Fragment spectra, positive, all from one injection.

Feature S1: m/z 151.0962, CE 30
{(67.983,0.34) / (85.977,0.04) / (89.060,1.00) C4H9O2+ loss of C2H6O2 / (107.070,0.09) C4H11O3+ loss of C2H4O / (130.086,0.09)}
C6H15O4+; most likely C6H14O4 as [M+H]+. No structure assigned. Eluted at 816 s.
Structure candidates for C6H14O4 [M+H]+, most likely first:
Triethylene glycol, OCCOCCOCCO (0.41)
something else (0.59)

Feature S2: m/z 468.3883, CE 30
{(57.071,0.15) C4H9+ / (59.050,0.05) C3H7O+ / (71.086,0.18) C5H11+ / (85.101,0.18) C6H13+ / (87.044,0.05) C4H7O2+ / (89.060,1.00) / (90.063,0.17) / (103.039,0.08) C4H7O3+ / (117.055,0.05) C5H9O3+ / (133.086,0.55) / (134.089,0.14) / (177.112,0.12) / (178.116,0.06) / (283.175,0.11) C12H27O7+ / (327.202,0.09) / (328.204,0.15) / (423.331,0.10) C22H47O7+ loss of C2H7N / (468.393,0.27) C24H54NO7+ (precursor)}
Tentatively Hexaethylene glycol monododecyl ether, CCCCCCCCCCCCOCCOCCOCCOCCOCCOCCO or a related isomer (C24H50O7, [M+NH4]+). Class: Organooxygen compounds. Eluted at 816 s.
Structure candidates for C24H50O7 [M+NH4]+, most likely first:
Hexaethylene glycol monododecyl ether, CCCCCCCCCCCCOCCOCCOCCOCCOCCOCCO (0.53)
something else (0.47)

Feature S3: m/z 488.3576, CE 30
{(57.071,0.50) C4H9+ from *C(C)(C)C / (59.050,0.07) C3H7O+ / (87.044,0.10) C4H7O2+ / (89.060,0.86) / (121.065,0.49) C8H9O+ / (133.086,0.52) / (147.080,0.13) C10H11O+ / (149.097,0.04) / (165.091,0.27) C10H13O2+ / (177.112,0.14) / (209.117,0.09) C12H17O3+ / (233.191,0.18) / (277.216,0.30) / (359.206,0.57) C18H31O7+ from *c1ccc(OCCOCCOCCOCCOCCOCCO)cc1 / (360.209,0.09) / (471.331,1.00) C26H47O7+ loss of NH3 / (472.332,0.13) / (488.363,0.33) C26H50NO7+ (precursor)}
Likely CC(C)(C)CC(C)(C)c1ccc(OCCOCCOCCOCCOCCOCCO)cc1 (C26H46O7, [M+NH4]+). Eluted at 820 s.
Structure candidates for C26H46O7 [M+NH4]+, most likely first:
CC(C)(C)CC(C)(C)c1ccc(OCCOCCOCCOCCOCCOCCO)cc1 (0.78)
something else (0.22)

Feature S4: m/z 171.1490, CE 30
{(55.055,0.07) C4H7+ / (64.048,0.02) / (69.070,0.04) C5H9+ / (72.045,0.70) C3H6NO+ loss of C6H13N / (83.086,0.20) C6H11+ loss of C3H8N2O / (89.071,0.92) C3H9N2O+ loss of C6H10 / (99.119,0.02) / (104.940,0.02) / (125.132,0.02) / (147.946,0.02) / (171.149,1.00) C9H19N2O+ (precursor)}
C9H19N2O+; most likely C9H18N2O as [M+H]+. No structure assigned. Eluted at 821 s.
Structure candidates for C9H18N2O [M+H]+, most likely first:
3-Cyclohexyl-1,1-dimethylurea, CN(C)C(=O)NC1CCCCC1 (0.28)
something else (0.72)

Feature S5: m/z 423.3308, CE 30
{(57.070,0.14) C4H9+ / (71.086,0.15) C5H11+ / (85.101,0.16) C6H13+ / (87.044,0.03) / (89.060,1.00) C4H9O2+ / (107.070,0.03) / (130.086,0.02) / (133.086,0.49) C6H13O3+ / (141.164,0.02) / (177.112,0.17) C8H17O4+ / (195.123,0.04) / (239.149,0.03) / (283.175,0.36) C12H27O7+ / (423.331,0.06) C22H47O7+ (precursor)}
Tentatively CCCCCCCCCCOCCOCCOCCOCCOCCOCCO or a related isomer (C22H46O7, [M+H]+). Eluted at 815 s.
Structure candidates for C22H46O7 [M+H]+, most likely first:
CCCCCCCCCCOCCOCCOCCOCCOCCOCCO (0.63)
CCCCCC(CCC)COCCOCCOCCOCCOCCOCCO (0.05)
something else (0.32)

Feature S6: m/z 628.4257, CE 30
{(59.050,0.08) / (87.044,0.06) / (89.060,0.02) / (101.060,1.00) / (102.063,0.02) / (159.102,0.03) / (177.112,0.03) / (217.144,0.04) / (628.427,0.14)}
Formula candidates: C30H62NO12+ 0.63; C34H64NO5P2+ 0.33. The first would be C30H58O12 as [M+NH4]+. Under C30H62NO12+: main product ions: 101.060 C5H9O2+, 87.044 C4H7O2+, 59.050 C3H7O+. Eluted at 820 s.

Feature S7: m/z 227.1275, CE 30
{(60.045,0.07) / (60.064,0.02) / (81.026,0.02) / (83.086,0.04) C6H11+ / (89.060,0.27) C4H9O2+ / (90.977,0.17) / (91.054,0.07) C7H7+ / (93.070,0.32) C7H9+ / (95.049,0.11) C6H7O+ / (95.085,0.06) C7H11+ / (103.055,0.03) / (109.101,0.03) / (121.065,1.00) C8H9O+ / (122.068,0.03) / (133.086,0.02) / (145.906,0.02) / (165.091,0.16) C10H13O2+ loss of C2H6O2}
C12H19O4+; most likely C12H18O4 as [M+H]+. No structure assigned. Eluted at 821 s.
Structure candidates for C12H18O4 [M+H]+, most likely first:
2-[2-(2-phenoxyethoxy)ethoxy]ethanol, OCCOCCOCCOc1ccccc1 (0.47)
something else (0.53)

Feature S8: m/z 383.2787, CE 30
{(57.070,0.49) C4H9+ from *C(C)(C)C / (71.086,0.03) / (89.060,0.53) / (93.070,0.11) C7H9+ / (95.049,0.03) / (121.065,0.64) C8H9O+ / (129.988,0.03) / (133.086,0.18) / (147.081,0.06) C10H11O+ / (165.091,0.29) C10H13O2+ / (177.112,0.05) / (183.102,0.04) C10H15O3+ / (209.117,0.07) C12H17O3+ / (233.190,0.06) C16H25O+ from *CCOc1ccc(C(C)(C)CC(C)(C)C)cc1 / (271.154,1.00) C14H23O5+ from *c1ccc(OCCOCCOCCOCCO)cc1 / (272.158,0.06) / (277.216,0.04) C18H29O2+ from *CCOCCOc1ccc(C(C)(C)CC(C)(C)C)cc1 / (383.274,0.07)}
Likely Triton X-45(n=4), CC(C)(C)CC(C)(C)c1ccc(OCCOCCOCCOCCO)cc1 (C22H38O5, [M+H]+). Class: Benzene and substituted derivatives. Eluted at 820 s.
Structure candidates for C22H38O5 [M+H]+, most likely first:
Triton X-45(n=4), CC(C)(C)CC(C)(C)c1ccc(OCCOCCOCCOCCO)cc1 (0.77)
something else (0.23)

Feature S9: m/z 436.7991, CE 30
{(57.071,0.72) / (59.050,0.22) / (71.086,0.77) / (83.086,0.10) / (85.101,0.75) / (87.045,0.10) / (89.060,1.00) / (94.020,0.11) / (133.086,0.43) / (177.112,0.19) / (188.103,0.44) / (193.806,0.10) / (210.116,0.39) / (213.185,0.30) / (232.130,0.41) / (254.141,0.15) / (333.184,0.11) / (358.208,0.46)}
Low-mass fragments fit 133.086 C6H13O3+, 89.060 C4H9O2+, 87.045 C4H7O2+, 85.101 C6H13+, 83.086 C6H11+, 71.086 C5H11+, 57.071 C4H9+. Possible markers: 133.086 (polyethylene glycol unit), 89.060 (polyethylene glycol unit). Eluted at 818 s.

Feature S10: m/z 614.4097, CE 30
{(57.034,0.03) / (59.050,0.25) C3H7O+ / (87.044,1.00) C4H7O2+ / (101.060,0.06) C5H9O2+ / (117.091,0.03) / (203.128,0.08) C10H19O4+ / (213.185,0.02) / (261.169,0.02) / (614.411,0.15) C29H60NO12+ (precursor)}
Ion formula probably C29H60NO12+. Eluted at 814 s.

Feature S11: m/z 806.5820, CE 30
{(57.071,0.22) C4H9+ / (59.050,0.22) C3H7O+ / (71.086,0.26) C5H11+ / (73.029,0.06) C3H5O2+ / (73.065,0.10) C4H9O+ / (83.086,0.03) / (85.101,0.26) C6H13+ / (87.044,0.25) C4H7O2+ / (89.060,1.00) C4H9O2+ / (117.091,0.13) C6H13O2+ / (131.070,0.04) / (133.086,0.34) C6H13O3+ / (141.164,0.05) C10H21+ / (177.112,0.11) C8H17O4+ / (221.138,0.04) / (273.242,0.04) / (789.557,0.05) C39H81O15+ loss of NH3 / (806.583,0.39) C39H84NO15+ (precursor)}
Tentatively CCCCCCCCCCCOCCOCCOCCOCCOCCOCCOCCOCCOCCOCCOCCOCCOCCOCCO or a related isomer (C39H80O15, [M+NH4]+). Class: Organooxygen compounds. Eluted at 818 s.
Structure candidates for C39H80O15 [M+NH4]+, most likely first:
CCCCCCCCCCCOCCOCCOCCOCCOCCOCCOCCOCCOCCOCCOCCOCCOCCOCCO (0.38)
something else (0.62)

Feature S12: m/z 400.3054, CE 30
{(57.071,0.38) C4H9+ from *C(C)(C)C / (89.060,0.43) / (93.070,0.06) C7H9+ / (121.065,0.53) C8H9O+ / (133.086,0.17) / (147.081,0.05) C10H11O+ / (165.091,0.28) C10H13O2+ / (177.112,0.04) / (183.102,0.02) / (209.117,0.07) C12H17O3+ / (233.190,0.04) / (271.154,1.00) C14H23O5+ from *c1ccc(OCCOCCOCCOCCO)cc1 / (272.157,0.05) / (277.216,0.04) / (383.279,0.45) C22H39O5+ loss of NH3 / (384.282,0.03)}
Likely Triton X-45(n=4), CC(C)(C)CC(C)(C)c1ccc(OCCOCCOCCOCCO)cc1 (C22H38O5, [M+NH4]+). Eluted at 819 s.
Structure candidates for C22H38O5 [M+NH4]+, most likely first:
Triton X-45(n=4), CC(C)(C)CC(C)(C)c1ccc(OCCOCCOCCOCCO)cc1 (0.80)
something else (0.20)

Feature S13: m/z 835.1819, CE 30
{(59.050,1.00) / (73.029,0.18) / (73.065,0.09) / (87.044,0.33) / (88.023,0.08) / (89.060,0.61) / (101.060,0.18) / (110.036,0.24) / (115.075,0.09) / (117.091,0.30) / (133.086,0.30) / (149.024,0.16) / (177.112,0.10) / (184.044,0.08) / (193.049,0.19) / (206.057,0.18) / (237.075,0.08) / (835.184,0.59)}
Low-mass fragments fit 133.086 C6H13O3+, 117.091 C6H13O2+, 115.075 C6H11O2+, 101.060 C5H9O2+, 89.060 C4H9O2+, 87.044 C4H7O2+, 73.065 C4H9O+, 73.029 C3H5O2+, 59.050 C3H7O+. Possible markers: 133.086 (polyethylene glycol unit), 89.060 (polyethylene glycol unit). Eluted at 821 s.

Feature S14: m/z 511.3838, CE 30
{(57.070,0.14) C4H9+ / (71.086,0.17) C5H11+ / (73.065,0.03) / (85.101,0.17) C6H13+ / (87.044,0.06) C4H7O2+ / (89.060,1.00) C4H9O2+ / (90.063,0.02) / (99.117,0.02) / (107.070,0.03) / (117.091,0.02) / (133.086,0.54) C6H13O3+ / (141.164,0.04) C10H21+ / (177.112,0.20) C8H17O4+ / (221.138,0.04) / (283.175,0.03) / (327.202,0.03) / (371.227,0.17) C16H35O9+ / (511.384,0.05) C26H55O9+ (precursor)}
Tentatively CCCCCCCCCCOCCOCCOCCOCCOCCOCCOCCOCCO or a related isomer (C26H54O9, [M+H]+). Class: Organooxygen compounds. Eluted at 814 s.
Structure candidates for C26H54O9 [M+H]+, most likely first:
CCCCCCCCCCOCCOCCOCCOCCOCCOCCOCCOCCO (0.62)
something else (0.38)

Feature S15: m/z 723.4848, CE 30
{(57.034,0.04) C3H5O+ / (59.050,0.27) C3H7O+ / (73.029,0.05) C3H5O2+ / (73.065,0.02) C4H9O+ / (87.044,0.09) C4H7O2+ / (88.023,0.02) / (89.060,0.15) C4H9O2+ / (101.060,0.02) C5H9O2+ / (110.036,0.07) C6H6O2+• / (115.075,0.03) C6H11O2+ / (117.091,0.07) C6H13O2+ / (133.086,0.07) C6H13O3+ / (149.023,0.03) C8H5O3+ / (175.132,0.02) C9H19O3+ / (177.112,0.03) C8H17O4+ / (193.049,0.04) C10H9O4+ / (206.058,0.03) C11H10O4+• / (723.486,1.00) C35H72NaO13+ (precursor)}
C35H72NaO13+; most likely C35H72O13 as [M+Na]+. No structure assigned. This ion alone may not settle the call. Eluted at 822 s.

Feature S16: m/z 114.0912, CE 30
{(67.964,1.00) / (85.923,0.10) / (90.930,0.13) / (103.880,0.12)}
Ion formula probably C6H12NO+. Some main peaks are unassigned, so the spectrum may be mixed. Eluted at 814 s.

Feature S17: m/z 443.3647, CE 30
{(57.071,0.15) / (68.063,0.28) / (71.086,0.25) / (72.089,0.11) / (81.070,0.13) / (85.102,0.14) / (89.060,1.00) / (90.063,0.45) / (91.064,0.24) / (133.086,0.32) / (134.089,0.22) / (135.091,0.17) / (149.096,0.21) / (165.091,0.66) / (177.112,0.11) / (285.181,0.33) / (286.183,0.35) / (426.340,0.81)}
Low-mass fragments fit 165.091 C10H13O2+, 149.096 C10H13O+, 133.086 C6H13O3+, 89.060 C4H9O2+, 85.102 C6H13+, 81.070 C6H9+, 71.086 C5H11+, 57.071 C4H9+. Possible markers: 133.086 (polyethylene glycol unit), 89.060 (polyethylene glycol unit). Eluted at 817 s.

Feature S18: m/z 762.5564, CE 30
{(57.070,0.24) C4H9+ / (59.050,0.18) C3H7O+ / (71.086,0.28) C5H11+ / (73.029,0.05) C3H5O2+ / (73.065,0.10) C4H9O+ / (83.086,0.04) / (85.101,0.30) C6H13+ / (87.044,0.22) C4H7O2+ / (89.060,1.00) C4H9O2+ / (117.091,0.12) C6H13O2+ / (131.070,0.04) / (133.086,0.38) C6H13O3+ / (141.164,0.05) C10H21+ / (177.112,0.11) C8H17O4+ / (221.138,0.04) / (273.242,0.04) C16H33O3+ / (745.530,0.06) C37H77O14+ loss of NH3 / (762.557,0.44) C37H80NO14+ (precursor)}
C37H80NO14+; most likely C37H76O14 as [M+NH4]+. No structure assigned. Eluted at 820 s.
Structure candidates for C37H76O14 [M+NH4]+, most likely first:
CCCCCCCCCCCOCCOCCOCCOCCOCCOCCOCCOCCOCCOCCOCCOCCOCCO (0.46)
something else (0.54)

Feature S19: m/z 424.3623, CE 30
{(57.071,0.12) C4H9+ / (71.086,0.14) C5H11+ / (72.090,0.04) / (85.101,0.15) C6H13+ / (86.105,0.05) / (89.060,1.00) / (90.063,0.20) / (103.039,0.06) C4H7O3+ / (133.086,0.46) / (134.089,0.15) / (177.112,0.16) / (178.115,0.06) / (195.123,0.03) / (239.149,0.10) C10H23O6+ / (283.175,0.19) / (284.179,0.23) / (379.306,0.08) C20H43O6+ loss of C2H7N / (407.300,0.05)}
Tentatively Laureth-5, CCCCCCCCCCCCOCCOCCOCCOCCOCCO or a related isomer (C22H46O6, [M+NH4]+). The spectrum may be mixed. Eluted at 817 s.
Structure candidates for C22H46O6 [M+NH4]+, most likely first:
Laureth-5, CCCCCCCCCCCCOCCOCCOCCOCCOCCO (0.65)
CCCCCC(C)CCCCCOCCOCCOCCOCCOCCO (0.07)
CCCCCCCCC(C)CCOCCOCCOCCOCCOCCO (0.06)
CCCCCCC(C)CCCCOCCOCCOCCOCCOCCO (0.03)
something else (0.19)

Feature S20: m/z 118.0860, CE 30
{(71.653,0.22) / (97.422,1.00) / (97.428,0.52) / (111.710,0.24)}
Ion formula probably C5H12NO2+. A better scan would help confirm this. Some main peaks are unassigned, so the spectrum may be mixed. Eluted at 821 s.

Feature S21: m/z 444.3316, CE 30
{(57.071,0.47) C4H9+ from *C(C)(C)C / (87.044,0.03) / (89.060,0.77) / (93.070,0.07) C7H9+ / (121.065,0.62) C8H9O+ / (133.086,0.43) / (147.080,0.10) C10H11O+ / (165.091,0.36) C10H13O2+ / (177.112,0.07) / (209.117,0.13) C12H17O3+ / (227.128,0.04) / (233.190,0.15) C16H25O+ from *CCOc1ccc(C(C)(C)CC(C)(C)C)cc1 / (277.216,0.13) / (315.180,0.92) C16H27O6+ from *c1ccc(OCCOCCOCCOCCOCCO)cc1 / (316.184,0.07) / (427.305,1.00) C24H43O6+ loss of NH3 / (428.309,0.11) / (444.337,0.17) C24H46NO6+ (precursor)}
Likely CC(C)(C)CC(C)(C)c1ccc(OCCOCCOCCOCCOCCO)cc1 (C24H42O6, [M+NH4]+). Eluted at 819 s.
Structure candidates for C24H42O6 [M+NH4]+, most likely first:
CC(C)(C)CC(C)(C)c1ccc(OCCOCCOCCOCCOCCO)cc1 (0.77)
something else (0.23)

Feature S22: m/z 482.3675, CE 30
{(57.071,0.08) C4H9+ / (59.050,0.03) / (68.041,0.03) / (71.086,0.18) C5H11+ / (85.101,0.12) C6H13+ / (87.044,0.02) / (89.060,0.09) C4H9O2+ / (104.107,0.09) / (133.086,0.03) / (177.112,0.02) / (199.169,0.21) C12H23O2+ / (213.185,1.00) C13H25O2+ / (214.188,0.07) / (465.342,0.08) C24H49O8+ loss of NH3 / (482.363,0.07)}
C24H52NO8+; most likely C24H48O8 as [M+NH4]+. No structure assigned. Eluted at 817 s.

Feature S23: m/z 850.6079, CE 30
{(59.050,0.35) C3H7O+ / (71.086,0.20) C5H11+ / (73.029,0.11) C3H5O2+ / (73.065,0.11) C4H9O+ / (85.101,0.19) C6H13+ / (87.044,0.31) C4H7O2+ / (89.060,1.00) C4H9O2+ / (101.060,0.05) C5H9O2+ / (110.036,0.08) / (117.091,0.19) C6H13O2+ / (131.070,0.05) C6H11O3+ / (133.086,0.39) C6H13O3+ / (149.023,0.05) C8H5O3+ / (177.112,0.15) C8H17O4+ / (193.049,0.07) C10H9O4+ / (206.057,0.05) / (833.585,0.07) C41H85O16+ loss of NH3 / (850.610,0.53) C41H88NO16+ (precursor)}
Ion formula probably C41H88NO16+. Eluted at 817 s.

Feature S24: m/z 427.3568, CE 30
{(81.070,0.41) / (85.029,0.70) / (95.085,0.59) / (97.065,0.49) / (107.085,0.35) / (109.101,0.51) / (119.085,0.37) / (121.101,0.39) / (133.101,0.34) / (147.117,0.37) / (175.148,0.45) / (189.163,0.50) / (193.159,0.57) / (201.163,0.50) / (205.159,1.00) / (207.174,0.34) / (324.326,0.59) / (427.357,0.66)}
Low-mass fragments fit 147.117 C11H15+, 133.101 C10H13+, 121.101 C9H13+, 119.085 C9H11+, 109.101 C8H13+, 107.085 C8H11+, 97.065 C6H9O+, 95.085 C7H11+, 85.029 C4H5O2+, 81.070 C6H9+. Eluted at 814 s.

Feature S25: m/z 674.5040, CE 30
{(57.071,0.27) C4H9+ / (59.050,0.49) C3H7O+ / (71.086,0.36) C5H11+ / (73.029,0.08) C3H5O2+ / (73.065,0.11) C4H9O+ / (85.101,0.38) C6H13+ / (87.044,0.26) C4H7O2+ / (89.060,1.00) C4H9O2+ / (99.117,0.06) C7H15+ / (101.060,0.08) C5H9O2+ / (110.036,0.07) / (117.091,0.20) C6H13O2+ / (133.086,0.41) C6H13O3+ / (141.164,0.08) C10H21+ / (177.112,0.16) C8H17O4+ / (273.243,0.07) C16H33O3+ / (657.479,0.11) C33H69O12+ loss of NH3 / (674.505,0.59) C33H72NO12+ (precursor)}
Tentatively CCCCCCCCCCCOCCOCCOCCOCCOCCOCCOCCOCCOCCOCCOCCO or a related isomer (C33H68O12, [M+NH4]+). Eluted at 819 s.
Structure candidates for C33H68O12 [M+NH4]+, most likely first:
CCCCCCCCCCCOCCOCCOCCOCCOCCOCCOCCOCCOCCOCCOCCO (0.62)
something else (0.38)

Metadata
Acquired on: Thermo Scientific Q Exactive Plus
Accession: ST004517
